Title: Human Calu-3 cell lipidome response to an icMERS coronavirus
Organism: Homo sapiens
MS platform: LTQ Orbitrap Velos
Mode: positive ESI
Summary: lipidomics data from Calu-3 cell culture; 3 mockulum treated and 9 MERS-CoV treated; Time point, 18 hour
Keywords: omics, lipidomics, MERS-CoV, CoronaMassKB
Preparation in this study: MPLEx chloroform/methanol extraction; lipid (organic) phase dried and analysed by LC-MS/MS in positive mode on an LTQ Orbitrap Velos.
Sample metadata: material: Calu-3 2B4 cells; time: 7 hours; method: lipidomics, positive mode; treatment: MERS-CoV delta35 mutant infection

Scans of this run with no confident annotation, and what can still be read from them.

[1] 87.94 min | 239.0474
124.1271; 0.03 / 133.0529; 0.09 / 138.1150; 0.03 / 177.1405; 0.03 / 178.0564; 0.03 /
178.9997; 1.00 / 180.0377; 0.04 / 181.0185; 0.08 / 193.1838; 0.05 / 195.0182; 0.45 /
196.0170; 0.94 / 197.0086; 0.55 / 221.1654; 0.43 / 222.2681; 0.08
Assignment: Reads as inorganic or metal-containing ion. This scan alone may not settle the call.

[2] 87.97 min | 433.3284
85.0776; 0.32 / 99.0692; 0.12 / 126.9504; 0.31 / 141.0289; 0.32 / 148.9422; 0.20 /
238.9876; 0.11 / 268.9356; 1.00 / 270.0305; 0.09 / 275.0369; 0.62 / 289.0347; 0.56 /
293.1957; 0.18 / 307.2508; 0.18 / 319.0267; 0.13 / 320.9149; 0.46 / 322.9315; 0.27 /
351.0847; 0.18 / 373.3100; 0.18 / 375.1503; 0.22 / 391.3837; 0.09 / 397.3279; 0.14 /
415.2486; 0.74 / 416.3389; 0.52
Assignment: Ion formula probably C27H45O4+. This scan alone may not settle the call. Much of the strong signal is not assigned to this ion.

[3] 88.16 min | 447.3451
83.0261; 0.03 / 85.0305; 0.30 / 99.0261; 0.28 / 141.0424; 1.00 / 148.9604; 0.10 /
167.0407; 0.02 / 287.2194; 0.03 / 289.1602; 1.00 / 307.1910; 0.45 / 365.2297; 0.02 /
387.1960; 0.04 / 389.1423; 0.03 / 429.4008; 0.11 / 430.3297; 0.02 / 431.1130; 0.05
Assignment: Ion formula probably C28H47O4+. This scan alone may not settle the call. Much of the strong signal is not assigned to this ion.
